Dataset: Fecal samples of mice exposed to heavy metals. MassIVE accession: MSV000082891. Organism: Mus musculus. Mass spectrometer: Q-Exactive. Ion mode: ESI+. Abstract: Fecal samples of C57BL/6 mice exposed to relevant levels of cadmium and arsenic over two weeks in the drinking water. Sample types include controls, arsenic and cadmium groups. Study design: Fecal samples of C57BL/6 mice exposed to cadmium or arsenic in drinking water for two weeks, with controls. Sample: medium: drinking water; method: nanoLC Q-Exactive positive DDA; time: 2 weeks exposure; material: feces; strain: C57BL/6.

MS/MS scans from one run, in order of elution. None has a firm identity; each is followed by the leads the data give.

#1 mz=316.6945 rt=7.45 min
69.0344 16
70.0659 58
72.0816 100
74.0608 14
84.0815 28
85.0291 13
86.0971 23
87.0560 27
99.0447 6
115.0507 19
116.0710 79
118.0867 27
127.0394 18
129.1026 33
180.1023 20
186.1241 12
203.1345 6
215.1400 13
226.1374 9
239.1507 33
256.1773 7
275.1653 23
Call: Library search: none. Formula: undetermined. Small ions: 116.0710 C5H10NO2+, 115.0507 C4H7N2O2+, 99.0447 C5H7O2+, 87.0560 C3H7N2O+, 86.0971 C5H12N+, 85.0291 C4H5O2+, 84.0815 C5H10N+, 74.0608 C3H8NO+, 72.0816 C4H10N+, 70.0659 C4H8N+, 69.0344 C4H5O+. Commonly read as 86.0971 (leucine or isoleucine immonium), 84.0815 (lysine or pipecolate immonium), 70.0659 (proline immonium), though other structures fit.

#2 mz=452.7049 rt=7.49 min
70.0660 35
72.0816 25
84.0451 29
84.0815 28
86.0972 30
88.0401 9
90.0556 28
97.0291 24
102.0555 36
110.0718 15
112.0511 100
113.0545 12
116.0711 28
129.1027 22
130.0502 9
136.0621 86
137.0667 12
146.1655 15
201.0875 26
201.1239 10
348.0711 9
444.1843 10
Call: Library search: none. Formula: undetermined. Small ions: 146.1655 C7H20N3+, 130.0502 C5H8NO3+, 116.0711 C5H10NO2+, 112.0511 C4H6N3O+, 110.0718 C5H8N3+, 102.0555 C4H8NO2+, 97.0291 C5H5O2+, 90.0556 C3H8NO2+, 88.0401 C3H6NO2+, 86.0972 C5H12N+, 84.0815 C5H10N+, 84.0451 C4H6NO+, 72.0816 C4H10N+, 70.0660 C4H8N+. Commonly read as 86.0972 (leucine or isoleucine immonium), 84.0815 (lysine or pipecolate immonium), 84.0451 (glutamate or glutamine fragment), though other structures fit.

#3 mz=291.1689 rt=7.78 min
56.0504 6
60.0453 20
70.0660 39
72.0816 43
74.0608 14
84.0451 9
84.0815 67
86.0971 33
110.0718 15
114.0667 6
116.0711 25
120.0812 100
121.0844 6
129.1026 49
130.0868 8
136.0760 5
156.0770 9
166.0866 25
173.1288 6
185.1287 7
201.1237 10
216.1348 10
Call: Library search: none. Formula: undetermined. Small ions: 130.0868 C6H12NO2+, 120.0812 C8H10N+, 116.0711 C5H10NO2+, 114.0667 C4H8N3O+, 110.0718 C5H8N3+, 86.0971 C5H12N+, 84.0815 C5H10N+, 84.0451 C4H6NO+, 74.0608 C3H8NO+, 72.0816 C4H10N+, 70.0660 C4H8N+, 60.0453 C2H6NO+, 56.0504 C3H6N+. Commonly read as 120.0812 (phenylalanine immonium), 110.0718 (histidine immonium), 86.0971 (leucine or isoleucine immonium), though other structures fit.

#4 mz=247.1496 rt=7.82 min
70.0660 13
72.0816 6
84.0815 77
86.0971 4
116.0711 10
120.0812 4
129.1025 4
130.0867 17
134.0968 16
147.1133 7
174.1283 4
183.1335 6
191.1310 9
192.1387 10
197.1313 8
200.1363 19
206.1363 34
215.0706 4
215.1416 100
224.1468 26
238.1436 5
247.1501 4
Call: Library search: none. Formula: undetermined. Small ions: 147.1133 C6H15N2O2+, 116.0711 C5H10NO2+, 84.0815 C5H10N+, 72.0816 C4H10N+, 70.0660 C4H8N+. Commonly read as 84.0815 (lysine or pipecolate immonium), though other structures fit.

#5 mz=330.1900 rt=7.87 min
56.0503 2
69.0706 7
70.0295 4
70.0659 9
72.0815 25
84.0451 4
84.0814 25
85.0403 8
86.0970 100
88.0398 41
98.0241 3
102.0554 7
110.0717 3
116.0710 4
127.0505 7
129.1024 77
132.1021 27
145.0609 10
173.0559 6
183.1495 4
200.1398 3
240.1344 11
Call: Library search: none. Formula: undetermined. Small ions: 127.0505 C5H7N2O2+, 102.0554 C4H8NO2+, 88.0398 C3H6NO2+, 86.0970 C5H12N+, 85.0403 C3H5N2O+, 84.0814 C5H10N+, 72.0815 C4H10N+, 70.0659 C4H8N+, 69.0706 C5H9+. Commonly read as 86.0970 (leucine or isoleucine immonium), 84.0814 (lysine or pipecolate immonium), though other structures fit.

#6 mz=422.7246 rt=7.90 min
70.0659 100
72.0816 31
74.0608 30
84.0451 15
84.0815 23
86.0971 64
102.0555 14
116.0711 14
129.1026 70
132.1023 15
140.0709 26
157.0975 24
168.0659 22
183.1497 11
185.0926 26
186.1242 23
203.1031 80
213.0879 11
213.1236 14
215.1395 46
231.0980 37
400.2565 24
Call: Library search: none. Formula: undetermined. Small ions: 116.0711 C5H10NO2+, 102.0555 C4H8NO2+, 86.0971 C5H12N+, 84.0815 C5H10N+, 84.0451 C4H6NO+, 74.0608 C3H8NO+, 72.0816 C4H10N+, 70.0659 C4H8N+. Commonly read as 86.0971 (leucine or isoleucine immonium), 84.0815 (lysine or pipecolate immonium), 84.0451 (glutamate or glutamine fragment), though other structures fit.

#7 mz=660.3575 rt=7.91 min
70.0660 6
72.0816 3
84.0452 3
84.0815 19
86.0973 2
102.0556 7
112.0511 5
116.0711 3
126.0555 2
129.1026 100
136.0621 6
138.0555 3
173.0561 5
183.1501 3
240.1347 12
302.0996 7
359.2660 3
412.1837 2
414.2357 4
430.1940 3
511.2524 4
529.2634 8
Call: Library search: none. Formula: undetermined. Small ions: 102.0556 C4H8NO2+, 84.0815 C5H10N+, 70.0660 C4H8N+. Commonly read as 84.0815 (lysine or pipecolate immonium), though other structures fit.

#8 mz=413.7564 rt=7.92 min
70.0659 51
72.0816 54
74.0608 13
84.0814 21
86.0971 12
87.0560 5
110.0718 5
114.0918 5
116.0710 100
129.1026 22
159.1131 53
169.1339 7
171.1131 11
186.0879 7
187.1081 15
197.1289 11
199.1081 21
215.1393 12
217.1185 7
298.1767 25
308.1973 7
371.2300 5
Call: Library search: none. Formula: undetermined. Small ions: 116.0710 C5H10NO2+, 110.0718 C5H8N3+, 87.0560 C3H7N2O+, 86.0971 C5H12N+, 84.0814 C5H10N+, 74.0608 C3H8NO+, 72.0816 C4H10N+, 70.0659 C4H8N+. Commonly read as 84.0814 (lysine or pipecolate immonium), 70.0659 (proline immonium), though other structures fit.

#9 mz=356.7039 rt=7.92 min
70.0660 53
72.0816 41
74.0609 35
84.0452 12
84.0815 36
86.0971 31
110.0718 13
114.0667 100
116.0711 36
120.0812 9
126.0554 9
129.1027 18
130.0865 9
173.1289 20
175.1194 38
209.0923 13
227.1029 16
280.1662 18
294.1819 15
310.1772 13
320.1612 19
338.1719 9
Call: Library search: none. Formula: undetermined. Small ions: 120.0812 C8H10N+, 116.0711 C5H10NO2+, 114.0667 C4H8N3O+, 110.0718 C5H8N3+, 86.0971 C5H12N+, 84.0815 C5H10N+, 84.0452 C4H6NO+, 74.0609 C3H8NO+, 72.0816 C4H10N+, 70.0660 C4H8N+. Commonly read as 86.0971 (leucine or isoleucine immonium), 84.0815 (lysine or pipecolate immonium), 70.0660 (proline immonium), though other structures fit.

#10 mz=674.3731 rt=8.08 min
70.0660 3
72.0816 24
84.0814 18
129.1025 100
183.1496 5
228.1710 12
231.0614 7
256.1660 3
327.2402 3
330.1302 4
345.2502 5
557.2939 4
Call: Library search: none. Formula: undetermined. Small ions: 84.0814 C5H10N+, 72.0816 C4H10N+. Commonly read as 84.0814 (lysine or pipecolate immonium), though other structures fit.

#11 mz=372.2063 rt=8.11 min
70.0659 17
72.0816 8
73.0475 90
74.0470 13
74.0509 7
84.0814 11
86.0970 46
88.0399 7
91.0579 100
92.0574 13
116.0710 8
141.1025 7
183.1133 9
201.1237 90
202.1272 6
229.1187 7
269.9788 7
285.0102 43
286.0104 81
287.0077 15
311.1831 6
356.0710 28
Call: Likely metal adduct ion.

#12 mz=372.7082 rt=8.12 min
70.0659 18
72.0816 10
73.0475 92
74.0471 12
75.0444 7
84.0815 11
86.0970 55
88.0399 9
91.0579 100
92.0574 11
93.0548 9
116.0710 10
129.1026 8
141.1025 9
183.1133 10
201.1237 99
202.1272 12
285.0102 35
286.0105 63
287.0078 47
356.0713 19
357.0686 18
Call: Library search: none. Formula: undetermined. Small ions: 116.0710 C5H10NO2+, 93.0548 C3H9O3+, 88.0399 C3H6NO2+, 86.0970 C5H12N+, 84.0815 C5H10N+, 75.0444 C3H7O2+, 72.0816 C4H10N+, 70.0659 C4H8N+. Commonly read as 86.0970 (leucine or isoleucine immonium), 70.0659 (proline immonium), though other structures fit.

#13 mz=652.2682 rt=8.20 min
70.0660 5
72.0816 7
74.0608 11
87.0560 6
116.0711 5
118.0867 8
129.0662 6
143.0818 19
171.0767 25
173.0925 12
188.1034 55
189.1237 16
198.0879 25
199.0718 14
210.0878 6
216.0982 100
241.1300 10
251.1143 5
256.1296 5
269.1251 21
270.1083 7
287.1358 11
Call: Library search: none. Tentative formulas, best first: C25H42N5O15+ (score 0.12, explains 100%). Small ions: 173.0925 C7H13N2O3+, 171.0767 C7H11N2O3+, 143.0818 C6H11N2O2+, 129.0662 C5H9N2O2+, 118.0867 C5H12NO2+, 116.0711 C5H10NO2+, 87.0560 C3H7N2O+, 74.0608 C3H8NO+, 72.0816 C4H10N+.

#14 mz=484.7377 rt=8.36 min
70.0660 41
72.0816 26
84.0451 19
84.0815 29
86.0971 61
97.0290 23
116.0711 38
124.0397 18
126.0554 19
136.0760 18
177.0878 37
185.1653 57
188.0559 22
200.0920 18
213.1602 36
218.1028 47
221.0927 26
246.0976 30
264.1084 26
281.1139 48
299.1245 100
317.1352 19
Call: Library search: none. Formula: undetermined. Small ions: 126.0554 C6H8NO2+, 116.0711 C5H10NO2+, 97.0290 C5H5O2+, 86.0971 C5H12N+, 84.0815 C5H10N+, 84.0451 C4H6NO+, 72.0816 C4H10N+, 70.0660 C4H8N+. Commonly read as 86.0971 (leucine or isoleucine immonium), 84.0815 (lysine or pipecolate immonium), 84.0451 (glutamate or glutamine fragment), though other structures fit.

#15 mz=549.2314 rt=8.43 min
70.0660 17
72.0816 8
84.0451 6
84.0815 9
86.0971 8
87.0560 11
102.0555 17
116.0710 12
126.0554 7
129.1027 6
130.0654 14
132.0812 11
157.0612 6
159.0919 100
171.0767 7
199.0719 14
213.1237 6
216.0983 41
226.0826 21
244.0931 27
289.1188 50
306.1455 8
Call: Tentative composition C24H33N6O9+. Likely class: Polypeptides.
Annotated peaks: 306.1455: C15H20N3O4+; 289.1188: C15H17N2O4+; 244.0931: C9H14N3O5+; 226.0826: C9H12N3O4+; 216.0983: C8H14N3O4+; 213.1237: C10H17N2O3+; 199.0719: C8H11N2O4+; 171.0767: C7H11N2O3+; 159.0919: C10H11N2+; 157.0612: C6H9N2O3+; 132.0812: C9H10N+; 130.0654: C9H8N+; 129.1027: C6H13N2O+; 126.0554: C6H8NO2+; 116.0710: C5H10NO2+; 102.0555: C4H8NO2+; 87.0560: C3H7N2O+; 86.0971: C5H12N+; 84.0815: C5H10N+; 84.0451: C4H6NO+; 72.0816: C4H10N+; 70.0660: C4H8N+

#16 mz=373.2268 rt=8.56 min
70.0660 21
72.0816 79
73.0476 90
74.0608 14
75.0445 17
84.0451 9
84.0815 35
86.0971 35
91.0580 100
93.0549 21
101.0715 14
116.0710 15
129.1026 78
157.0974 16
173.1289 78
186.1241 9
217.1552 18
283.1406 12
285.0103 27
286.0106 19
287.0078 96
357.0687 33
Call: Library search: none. Formula: undetermined. Small ions: 116.0710 C5H10NO2+, 101.0715 C4H9N2O+, 93.0549 C3H9O3+, 86.0971 C5H12N+, 84.0815 C5H10N+, 84.0451 C4H6NO+, 75.0445 C3H7O2+, 74.0608 C3H8NO+, 72.0816 C4H10N+, 70.0660 C4H8N+. Commonly read as 86.0971 (leucine or isoleucine immonium), 84.0815 (lysine or pipecolate immonium), 70.0660 (proline immonium), though other structures fit.

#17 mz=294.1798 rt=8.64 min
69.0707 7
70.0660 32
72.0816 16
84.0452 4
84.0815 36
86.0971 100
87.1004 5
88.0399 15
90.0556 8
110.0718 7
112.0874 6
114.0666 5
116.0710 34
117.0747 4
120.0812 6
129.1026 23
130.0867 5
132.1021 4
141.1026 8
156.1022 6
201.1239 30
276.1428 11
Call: C15H24N3O3+; most likely C15H23N3O3 as [M+H]+. No structure assigned.
Annotated peaks: 201.1239: C9H17N2O3+ (C6H7N lost); 156.1022: C8H14NO2+; 141.1026: C7H13N2O+; 132.1021: C6H14NO2+; 130.0867: C6H12NO2+; 129.1026: C6H13N2O+; 120.0812: C8H10N+; 116.0710: C5H10NO2+; 114.0666: C4H8N3O+; 112.0874: C5H10N3+; 110.0718: C5H8N3+; 90.0556: C3H8NO2+; 88.0399: C3H6NO2+; 86.0971: C5H12N+; 84.0815: C5H10N+; 84.0452: C4H6NO+; 72.0816: C4H10N+; 70.0660: C4H8N+; 69.0707: C5H9+

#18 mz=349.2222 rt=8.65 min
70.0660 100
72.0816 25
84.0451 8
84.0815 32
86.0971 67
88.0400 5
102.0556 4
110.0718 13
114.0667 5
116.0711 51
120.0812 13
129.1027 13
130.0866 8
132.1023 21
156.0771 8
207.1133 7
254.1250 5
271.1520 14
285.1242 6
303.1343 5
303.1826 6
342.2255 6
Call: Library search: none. Formula: undetermined. Small ions: 156.0771 C6H10N3O2+, 120.0812 C8H10N+, 116.0711 C5H10NO2+, 114.0667 C4H8N3O+, 88.0400 C3H6NO2+, 86.0971 C5H12N+, 84.0815 C5H10N+, 84.0451 C4H6NO+, 72.0816 C4H10N+, 70.0660 C4H8N+. Commonly read as 86.0971 (leucine or isoleucine immonium), 84.0815 (lysine or pipecolate immonium), 70.0660 (proline immonium), though other structures fit.

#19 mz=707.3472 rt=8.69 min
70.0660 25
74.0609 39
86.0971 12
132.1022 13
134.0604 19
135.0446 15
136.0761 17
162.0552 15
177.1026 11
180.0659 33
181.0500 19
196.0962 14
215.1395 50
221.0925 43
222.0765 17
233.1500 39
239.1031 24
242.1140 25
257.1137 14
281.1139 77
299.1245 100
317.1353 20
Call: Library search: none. Formula: undetermined. Small ions: 86.0971 C5H12N+, 74.0609 C3H8NO+, 70.0660 C4H8N+. Commonly read as 70.0660 (proline immonium), though other structures fit.

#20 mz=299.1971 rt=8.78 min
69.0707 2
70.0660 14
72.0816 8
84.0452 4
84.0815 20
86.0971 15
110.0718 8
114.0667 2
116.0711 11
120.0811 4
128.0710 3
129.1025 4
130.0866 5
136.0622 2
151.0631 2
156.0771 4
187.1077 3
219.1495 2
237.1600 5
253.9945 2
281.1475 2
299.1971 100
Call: Tentative composition C15H27N2O4+.
Annotated peaks: 299.1971: precursor; 237.1600: C13H21N2O2+ (C2H6O2 lost); 219.1495: C13H19N2O+ (C2H8O3 lost); 187.1077: C8H15N2O3+; 151.0631: C8H9NO2+•; 130.0866: C6H12NO2+; 129.1025: C6H13N2O+; 128.0710: C6H10NO2+; 120.0811: C8H10N+; 116.0711: C5H10NO2+; 86.0971: C5H12N+; 84.0815: C5H10N+; 84.0452: C4H6NO+; 72.0816: C4H10N+; 70.0660: C4H8N+; 69.0707: C5H9+

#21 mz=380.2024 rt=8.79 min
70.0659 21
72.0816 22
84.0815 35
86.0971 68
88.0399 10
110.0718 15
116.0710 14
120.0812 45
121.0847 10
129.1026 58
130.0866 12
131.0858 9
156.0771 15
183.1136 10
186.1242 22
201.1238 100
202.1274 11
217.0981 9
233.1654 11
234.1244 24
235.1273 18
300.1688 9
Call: Tentative composition C18H27N4O5+. What was isolated is the M+1 isotope of that ion.

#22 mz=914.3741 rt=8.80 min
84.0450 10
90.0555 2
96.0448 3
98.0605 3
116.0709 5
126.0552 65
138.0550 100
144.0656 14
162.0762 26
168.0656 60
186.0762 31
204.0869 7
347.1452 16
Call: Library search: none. Formula: undetermined. Small ions: 144.0656 C6H10NO3+, 84.0450 C4H6NO+.
